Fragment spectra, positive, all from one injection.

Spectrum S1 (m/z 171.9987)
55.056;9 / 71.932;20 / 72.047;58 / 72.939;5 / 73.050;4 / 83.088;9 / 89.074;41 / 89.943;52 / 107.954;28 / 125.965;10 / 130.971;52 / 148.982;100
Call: Likely inorganic or metal-containing ion. Confidence 0.80. Retention time: 3.9 min.

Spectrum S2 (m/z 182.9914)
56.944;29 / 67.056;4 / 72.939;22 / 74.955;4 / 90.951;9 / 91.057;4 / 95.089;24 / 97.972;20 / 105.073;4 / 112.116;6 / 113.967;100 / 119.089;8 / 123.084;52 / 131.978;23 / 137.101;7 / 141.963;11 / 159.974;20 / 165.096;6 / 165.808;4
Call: Likely inorganic or metal-containing ion. Confidence 0.80. Retention time: 3.9 min.

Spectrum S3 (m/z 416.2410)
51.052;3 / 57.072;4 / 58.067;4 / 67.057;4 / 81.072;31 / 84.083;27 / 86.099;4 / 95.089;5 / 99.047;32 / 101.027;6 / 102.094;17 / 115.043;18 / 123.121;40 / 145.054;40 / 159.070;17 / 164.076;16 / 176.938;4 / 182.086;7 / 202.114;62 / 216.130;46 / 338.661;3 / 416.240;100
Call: Best ion formula, uncertain: C19H34N3O7+. This ion alone may not settle the call. Some main peaks are unassigned, so the spectrum may be mixed. Retention time: 4.0 min.

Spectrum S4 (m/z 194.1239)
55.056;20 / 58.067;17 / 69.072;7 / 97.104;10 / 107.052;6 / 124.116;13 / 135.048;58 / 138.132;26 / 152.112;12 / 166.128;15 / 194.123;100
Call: Mass differences fit CO to 166.128, C2H2O to 152.112. Retention time: 4.6 min.

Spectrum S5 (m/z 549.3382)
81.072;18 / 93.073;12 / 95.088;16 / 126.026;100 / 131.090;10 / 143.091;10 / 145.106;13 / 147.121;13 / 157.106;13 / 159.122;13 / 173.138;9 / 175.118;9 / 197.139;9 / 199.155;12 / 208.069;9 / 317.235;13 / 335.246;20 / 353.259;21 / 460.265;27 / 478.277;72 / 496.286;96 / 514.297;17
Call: Tentative formulas, best first: C30H49N2O5S+ 0.10. Retention time: 4.8 min.

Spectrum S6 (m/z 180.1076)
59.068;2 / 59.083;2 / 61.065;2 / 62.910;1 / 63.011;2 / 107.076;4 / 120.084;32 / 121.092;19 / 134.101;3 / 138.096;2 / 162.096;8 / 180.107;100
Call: Mass differences fit H2O to 162.096, CH2O2 to 134.101. Retention time: 5.3 min.

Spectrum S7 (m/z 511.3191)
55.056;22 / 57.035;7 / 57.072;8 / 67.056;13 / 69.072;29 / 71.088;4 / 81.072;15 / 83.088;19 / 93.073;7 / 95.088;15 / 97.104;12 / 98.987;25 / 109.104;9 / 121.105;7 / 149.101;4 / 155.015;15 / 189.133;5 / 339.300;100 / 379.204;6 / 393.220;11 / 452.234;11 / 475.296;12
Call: The ion is C26H49NaO6P+. This ion alone may not settle the call. Retention time: 7.5 min.

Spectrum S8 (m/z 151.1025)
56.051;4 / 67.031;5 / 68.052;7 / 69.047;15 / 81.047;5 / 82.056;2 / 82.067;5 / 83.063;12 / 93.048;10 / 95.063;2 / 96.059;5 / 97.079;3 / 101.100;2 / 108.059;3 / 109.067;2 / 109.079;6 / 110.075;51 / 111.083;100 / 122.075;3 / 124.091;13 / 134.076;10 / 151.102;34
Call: Mass differences fit NH3 to 134.076, HCN to 124.091. Retention time: 9.8 min.

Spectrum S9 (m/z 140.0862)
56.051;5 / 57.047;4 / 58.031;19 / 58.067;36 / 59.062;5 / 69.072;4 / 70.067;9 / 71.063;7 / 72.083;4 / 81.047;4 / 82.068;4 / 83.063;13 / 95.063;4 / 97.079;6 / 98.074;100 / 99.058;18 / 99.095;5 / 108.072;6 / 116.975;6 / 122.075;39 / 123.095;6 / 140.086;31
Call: Mass differences fit H2O to 122.075, C2H2O to 98.074. Retention time: 10.0 min.

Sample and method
Organism or sample type: Mus musculus
Acquired on: Q Exactive
Dataset: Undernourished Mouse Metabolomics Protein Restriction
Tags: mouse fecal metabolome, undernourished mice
